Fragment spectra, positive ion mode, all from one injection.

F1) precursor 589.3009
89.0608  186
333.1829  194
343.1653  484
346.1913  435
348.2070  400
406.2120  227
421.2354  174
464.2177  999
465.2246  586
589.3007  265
Likely formula C33H40N4O6 ([M+H]+, ion C33H41N4O6+). Estimated probability 0.81. Observed at 4.6 min.
Assigned peaks: 589.3007: C33H41N4O6+ precursor; 464.2177: C26H30N3O5+; 406.2120: C24H28N3O3+; 348.2070: C22H26N3O+; 346.1913: C22H24N3O+; 343.1653: C19H23N2O4+
Chance of each structure for C33H40N4O6 [M+H]+: CC=C1C(=CC2=NC(=Cc3[nH]c(CC4NC(=O)C(CC)=C4C)c(C)c3CCC(=O)O)C(CCC(=O)O)=C2C)NC(=O)C1C (in silico) 0.10; something else 0.90

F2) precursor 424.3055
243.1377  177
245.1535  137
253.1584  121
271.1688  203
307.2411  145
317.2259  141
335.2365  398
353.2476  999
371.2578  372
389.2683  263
[M+NH4]+ of C24H38O5; best candidate, uncertain: 7-Ketodeoxycholic acid, CC(CCC(=O)O)C1CCC2C3C(=O)CC4CC(O)CCC4(C)C3CC(O)C12C. Class: Steroids and steroid derivatives. Estimated probability 0.66. Observed at 4.6 min.
Assigned peaks: 389.2683: C24H37O4+ (H2O + NH3 lost); 371.2578: C24H35O3+ (2 H2O + NH3 lost); 353.2476: C24H33O2+ (H9NO3 lost); 335.2365: C24H31O+ (H11NO4 lost); 307.2411: C23H31+
Chance of each structure for C24H38O5 [M+NH4]+: 7-Ketodeoxycholic acid, CC(CCC(=O)O)C1CCC2C3C(=O)CC4CC(O)CCC4(C)C3CC(O)C12C 0.66; something else 0.34

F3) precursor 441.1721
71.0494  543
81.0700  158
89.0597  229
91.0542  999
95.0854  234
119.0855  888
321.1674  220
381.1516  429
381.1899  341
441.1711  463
Tentative composition C19H30NaO10+. The call may need more than this one scan. Estimated probability 0.52. Observed at 4.5 min.
Assigned peaks: 441.1711: C19H30NaO10+ precursor; 381.1516: C17H26NaO8+ (C2H4O2 lost); 321.1674: C16H26NaO5+; 119.0855: C9H11+; 95.0854: C7H11+; 91.0542: C7H7+; 89.0597: C4H9O2+; 81.0700: C6H9+; 71.0494: C4H7O+

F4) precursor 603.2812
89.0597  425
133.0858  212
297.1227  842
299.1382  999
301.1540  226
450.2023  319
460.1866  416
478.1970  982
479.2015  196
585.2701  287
Tentative composition C33H39N4O7+. A better scan would help confirm this. Estimated probability 0.65. Observed at 4.6 min.
Assigned peaks: 585.2701: C33H37N4O6+ (H2O lost); 478.1970: C26H28N3O6+; 460.1866: C26H26N3O5+; 450.2023: C25H28N3O5+; 301.1540: C17H21N2O3+; 299.1382: C17H19N2O3+; 297.1227: C17H17N2O3+

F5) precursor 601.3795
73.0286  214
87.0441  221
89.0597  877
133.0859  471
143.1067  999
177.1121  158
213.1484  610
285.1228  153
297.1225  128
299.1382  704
Tentative composition C28H57O13+. Estimated probability 0.56. Observed at 4.6 min.
Assigned peaks: 213.1484: C12H21O3+; 177.1121: C8H17O4+; 143.1067: C8H15O2+; 89.0597: C4H9O2+; 87.0441: C4H7O2+; 73.0286: C3H5O2+
Chance of each structure for C28H56O13 [M+H]+: CCCCCC(=O)OCCOCCOCCOCCOCCOCCOCCOCCOCCOCCOCCO 0.37; CCC(C)(C)C(=O)OCCOCCOCCOCCOCCOCCOCCOCCOCCOCCOCCO 0.04; something else 0.59

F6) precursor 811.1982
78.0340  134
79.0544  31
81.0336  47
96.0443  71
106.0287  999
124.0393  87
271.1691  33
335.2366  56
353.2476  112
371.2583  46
Tentative composition C42H31N6O12+. Estimated probability 0.86. Observed at 4.6 min.
Assigned peaks: 124.0393: C6H6NO2+; 106.0287: C6H4NO+; 96.0443: C5H6NO+; 81.0336: C5H5O+; 78.0340: C5H4N+

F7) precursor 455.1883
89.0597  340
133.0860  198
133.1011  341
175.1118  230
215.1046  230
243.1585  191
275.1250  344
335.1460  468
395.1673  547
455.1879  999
Precursor loses C2H4O2 to 395.1673, C6H12O6 to 275.1250. By mass alone: 89.0597 C4H9O2+. Observed at 4.5 min.

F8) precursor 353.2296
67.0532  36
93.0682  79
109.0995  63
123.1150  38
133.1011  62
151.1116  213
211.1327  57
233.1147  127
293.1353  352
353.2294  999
Likely formula C18H34O5 ([M+Na]+, ion C18H34NaO5+). Estimated probability 0.75. Observed at 4.4 min.
Assigned peaks: 353.2294: C18H34NaO5+ precursor; 211.1327: C12H19O3+; 151.1116: C10H15O+

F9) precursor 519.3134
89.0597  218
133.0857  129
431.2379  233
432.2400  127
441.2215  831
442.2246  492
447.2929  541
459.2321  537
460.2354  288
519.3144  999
Ion formula C24H48NaO10+; adduct and structure open. A better scan would help confirm this. Much of the strong signal is not assigned to this ion. Observed at 4.6 min.

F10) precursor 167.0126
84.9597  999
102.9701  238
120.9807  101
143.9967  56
Likely inorganic or metal-containing ion. Estimated probability 0.80. Observed at 4.5 min.

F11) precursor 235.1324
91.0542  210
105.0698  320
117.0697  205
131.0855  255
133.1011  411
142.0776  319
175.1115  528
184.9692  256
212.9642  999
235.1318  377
Ion formula C14H19O3+; adduct and structure open. Estimated probability 0.99. Observed at 4.5 min.
Assigned peaks: 235.1318: C14H19O3+ precursor; 175.1115: C12H15O+ (C2H4O2 lost); 142.0776: C11H10+•; 131.0855: C10H11+; 117.0697: C9H9+; 105.0698: C8H9+; 91.0542: C7H7+

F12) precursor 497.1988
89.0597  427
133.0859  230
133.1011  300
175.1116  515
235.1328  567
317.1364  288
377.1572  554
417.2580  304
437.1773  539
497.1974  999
Tentative composition C22H34NaO11+. Estimated probability 0.56. Observed at 4.6 min.
Assigned peaks: 497.1974: C22H34NaO11+ precursor; 437.1773: C20H30NaO9+ (C2H4O2 lost); 377.1572: C18H26NaO7+; 317.1364: C16H22NaO5+; 235.1328: C14H19O3+; 175.1116: C12H15O+; 89.0597: C4H9O2+

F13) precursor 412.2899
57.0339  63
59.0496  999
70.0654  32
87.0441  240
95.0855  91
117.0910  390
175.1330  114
Tentative composition C19H42NO8+. Estimated probability 0.66. Observed at 4.5 min.
Assigned peaks: 175.1330: C9H19O3+; 117.0910: C6H13O2+; 95.0855: C7H11+; 87.0441: C4H7O2+; 59.0496: C3H7O+; 57.0339: C3H5O+
Chance of each structure for C19H38O8 [M+NH4]+: CC(COC(C)COC(C)COC(C)COC(C)COC(C)CO)OC=O (in silico) 0.10; CC(O)COC(C)COC(C)COC(C)COC(C)COC(C)COC=O (in silico) 0.06; something else 0.84

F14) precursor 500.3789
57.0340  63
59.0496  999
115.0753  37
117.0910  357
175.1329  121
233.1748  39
Likely PPG (8), CC(O)COC(C)COC(C)COC(C)COC(C)COC(C)COC(C)COC(C)CO (C24H50O9, [M+NH4]+). Class: Organooxygen compounds. Estimated probability 0.72. Observed at 4.6 min.
Assigned peaks: 175.1329: C9H19O3+; 117.0910: C6H13O2+; 59.0496: C3H7O+; 57.0340: C3H5O+
Chance of each structure for C24H50O9 [M+NH4]+: PPG (8), CC(O)COC(C)COC(C)COC(C)COC(C)COC(C)COC(C)COC(C)CO 0.72; CC(O)COC(C)COC(C)COC(C)COCC(C)OCC(C)OCC(C)OCC(C)O 0.06; something else 0.22

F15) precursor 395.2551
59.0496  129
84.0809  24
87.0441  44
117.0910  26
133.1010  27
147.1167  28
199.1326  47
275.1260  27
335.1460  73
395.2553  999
By mass alone: 147.1167 C11H15+, 117.0910 C6H13O2+, 87.0441 C4H7O2+, 84.0809 C5H10N+, 59.0496 C3H7O+. Observed at 4.5 min.

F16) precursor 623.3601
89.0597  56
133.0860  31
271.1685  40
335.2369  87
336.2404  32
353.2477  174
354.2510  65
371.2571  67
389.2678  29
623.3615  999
Likely formula C28H56O13 ([M+Na]+, ion C28H56NaO13+). Another ion of the same compound would help confirm this. Estimated probability 0.71. Observed at 4.6 min.
Assigned peaks: 623.3615: C28H56NaO13+ precursor; 335.2369: C24H31O+; 271.1685: C18H23O2+; 89.0597: C4H9O2+

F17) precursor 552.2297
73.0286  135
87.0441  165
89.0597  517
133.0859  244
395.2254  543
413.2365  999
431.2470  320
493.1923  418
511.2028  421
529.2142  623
By mass alone: 89.0597 C4H9O2+, 87.0441 C4H7O2+, 73.0286 C3H5O2+. Observed at 4.5 min.

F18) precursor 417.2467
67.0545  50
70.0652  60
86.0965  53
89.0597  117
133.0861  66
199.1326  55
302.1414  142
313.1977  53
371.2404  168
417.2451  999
Precursor loses CH2O2 to 371.2404. By mass alone: 89.0597 C4H9O2+, 86.0965 C5H12N+, 70.0652 C4H8N+, 67.0545 C5H7+. Observed at 4.5 min.

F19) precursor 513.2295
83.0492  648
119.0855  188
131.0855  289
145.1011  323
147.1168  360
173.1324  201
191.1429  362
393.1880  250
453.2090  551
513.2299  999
Likely formula C23H38O11 ([M+Na]+, ion C23H38NaO11+). Another ion of the same compound would help confirm this. Estimated probability 0.82. Observed at 4.7 min.
Assigned peaks: 513.2299: C23H38NaO11+ precursor; 453.2090: C21H34NaO9+ (C2H4O2 lost); 393.1880: C19H30NaO7+; 191.1429: C13H19O+; 173.1324: C13H17+; 147.1168: C11H15+; 145.1011: C11H13+; 131.0855: C10H11+; 119.0855: C9H11+; 83.0492: C5H7O+

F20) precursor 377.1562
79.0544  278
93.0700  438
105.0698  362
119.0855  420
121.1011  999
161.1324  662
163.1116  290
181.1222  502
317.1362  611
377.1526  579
Tentative formulas, best first: C16H29N2O4S2+ 0.41. Precursor loses C2H4O2 to 317.1362. By mass alone: 161.1324 C12H17+, 121.1011 C9H13+, 119.0855 C9H11+, 105.0698 C8H9+, 93.0700 C7H9+, 79.0544 C6H7+. Observed at 4.6 min.

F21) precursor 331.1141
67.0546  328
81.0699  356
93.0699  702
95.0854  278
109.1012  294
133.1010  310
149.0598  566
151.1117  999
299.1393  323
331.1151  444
Tentative formulas, best first: C13H19N2O8+ 0.25; C14H23N2O3S2+ 0.15. By mass alone: 151.1117 C10H15O+, 109.1012 C8H13+, 95.0854 C7H11+, 93.0699 C7H9+, 81.0699 C6H9+, 67.0546 C5H7+. Observed at 4.5 min.

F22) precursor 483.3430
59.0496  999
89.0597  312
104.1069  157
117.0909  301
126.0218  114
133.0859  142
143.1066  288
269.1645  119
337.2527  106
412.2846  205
Likely glycocholic acid, CC(CCC(=O)NCC(=O)O)C1CCC2C3C(O)CC4CC(O)CCC4(C)C3CC(O)C12C or a close isomer (C26H43NO6, [M+NH4]+). Estimated probability 0.73. Observed at 4.5 min.
Assigned peaks: 412.2846: C26H38NO3+ (H9NO3 lost); 337.2527: C24H33O+; 143.1066: C8H15O2+; 117.0909: C6H13O2+; 104.1069: C5H14NO+; 59.0496: C3H7O+
Chance of each structure for C26H43NO6 [M+NH4]+: glycocholic acid, CC(CCC(=O)NCC(=O)O)C1CCC2C3C(O)CC4CC(O)CCC4(C)C3CC(O)C12C 0.08; CC(CCC(=O)NCC(=O)O)C1CCC2C3(O)CCC4CC(O)CCC4(C)C3CC(O)C12C 0.05; something else 0.87

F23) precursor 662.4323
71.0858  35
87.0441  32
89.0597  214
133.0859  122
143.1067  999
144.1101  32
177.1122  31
Likely CCCCCC(=O)OCCOCCOCCOCCOCCOCCOCCOCCOCCOCCOCCOCCO (C30H60O14, [M+NH4]+). Estimated probability 0.74. Observed at 4.6 min.
Assigned peaks: 143.1067: C8H15O2+; 89.0597: C4H9O2+
Chance of each structure for C30H60O14 [M+NH4]+: CCCCCC(=O)OCCOCCOCCOCCOCCOCCOCCOCCOCCOCCOCCOCCO 0.74; something else 0.26

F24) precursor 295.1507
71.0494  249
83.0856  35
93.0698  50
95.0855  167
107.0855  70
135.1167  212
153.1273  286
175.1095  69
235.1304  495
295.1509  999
Likely formula C14H24O5 ([M+Na]+, ion C14H24NaO5+). A better scan would help confirm this. Estimated probability 0.84. Observed at 4.5 min.
Assigned peaks: 295.1509: C14H24NaO5+ precursor; 235.1304: C12H20NaO3+ (C2H4O2 lost); 175.1095: C10H16NaO+; 153.1273: C10H17O+; 135.1167: C10H15+; 107.0855: C8H11+; 95.0855: C7H11+; 93.0698: C7H9+; 83.0856: C6H11+; 71.0494: C4H7O+

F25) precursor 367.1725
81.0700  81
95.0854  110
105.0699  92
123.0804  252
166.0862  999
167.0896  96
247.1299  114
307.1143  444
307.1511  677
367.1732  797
Likely formula C17H28O7 ([M+Na]+, ion C17H28NaO7+). Estimated probability 0.90. Observed at 4.5 min.
Assigned peaks: 367.1732: C17H28NaO7+ precursor; 307.1511: C15H24NaO5+ (C2H4O2 lost); 307.1143: C14H20NaO6+ (C3H8O lost); 247.1299: C13H20NaO3+; 123.0804: C8H11O+; 105.0699: C8H9+; 95.0854: C7H11+; 81.0700: C6H9+

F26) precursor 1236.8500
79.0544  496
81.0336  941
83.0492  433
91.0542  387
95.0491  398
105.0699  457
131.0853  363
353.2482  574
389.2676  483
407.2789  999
By mass alone: 131.0853 C10H11+, 105.0699 C8H9+, 95.0491 C6H7O+, 91.0542 C7H7+, 83.0492 C5H7O+, 81.0336 C5H5O+, 79.0544 C6H7+. Observed at 4.6 min.

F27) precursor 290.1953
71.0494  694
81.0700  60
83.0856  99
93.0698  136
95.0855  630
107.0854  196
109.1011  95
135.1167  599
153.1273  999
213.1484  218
Likely formula C14H24O5 ([M+NH4]+, ion C14H28NO5+). Estimated probability 0.83. Observed at 4.5 min.
Assigned peaks: 213.1484: C12H21O3+ (C2H7NO2 lost); 153.1273: C10H17O+; 135.1167: C10H15+; 109.1011: C8H13+; 107.0854: C8H11+; 95.0855: C7H11+; 93.0698: C7H9+; 83.0856: C6H11+; 81.0700: C6H9+; 71.0494: C4H7O+

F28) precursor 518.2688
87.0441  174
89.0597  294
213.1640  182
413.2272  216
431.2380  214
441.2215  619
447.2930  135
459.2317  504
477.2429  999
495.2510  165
By mass alone: 89.0597 C4H9O2+, 87.0441 C4H7O2+. Observed at 4.6 min.

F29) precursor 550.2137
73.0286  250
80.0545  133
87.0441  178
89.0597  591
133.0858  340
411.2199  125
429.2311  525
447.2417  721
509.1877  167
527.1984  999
By mass alone: 89.0597 C4H9O2+, 87.0441 C4H7O2+, 73.0286 C3H5O2+. Observed at 4.5 min.

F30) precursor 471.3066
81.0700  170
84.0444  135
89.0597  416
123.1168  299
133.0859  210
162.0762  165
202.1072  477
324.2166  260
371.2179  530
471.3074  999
Tentative composition C24H43N2O7+. A better scan would help confirm this. Estimated probability 0.74. Observed at 4.5 min.
Assigned peaks: 471.3074: C24H43N2O7+ precursor; 371.2179: C18H31N2O6+; 324.2166: C18H30NO4+; 202.1072: C9H16NO4+; 162.0762: C6H12NO4+; 123.1168: C9H15+; 84.0444: C4H6NO+; 81.0700: C6H9+

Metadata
Sample origin: Homo sapiens
Acquired on: Q Exactive
Study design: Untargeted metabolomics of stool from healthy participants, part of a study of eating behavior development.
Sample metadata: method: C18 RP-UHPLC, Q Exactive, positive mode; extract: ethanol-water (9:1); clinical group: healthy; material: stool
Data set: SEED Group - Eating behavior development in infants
Tags: Metabolomics
